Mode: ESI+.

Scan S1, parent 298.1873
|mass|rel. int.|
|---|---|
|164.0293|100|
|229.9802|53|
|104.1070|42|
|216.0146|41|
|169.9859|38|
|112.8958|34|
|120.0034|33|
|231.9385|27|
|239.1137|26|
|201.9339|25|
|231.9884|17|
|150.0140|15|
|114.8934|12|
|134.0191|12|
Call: Ion formula probably C13H24N5O3+. A better scan would help confirm this. Much of the strong signal is not assigned to this ion. Elutes at 0.2 min.

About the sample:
Species: Mus sp.
MS platform: Q Exactive
Preparation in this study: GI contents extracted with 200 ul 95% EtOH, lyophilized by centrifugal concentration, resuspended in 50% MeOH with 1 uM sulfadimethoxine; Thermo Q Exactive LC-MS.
Material: small intestine lumen contents
Title: Mice GI lumen contents
MassIVE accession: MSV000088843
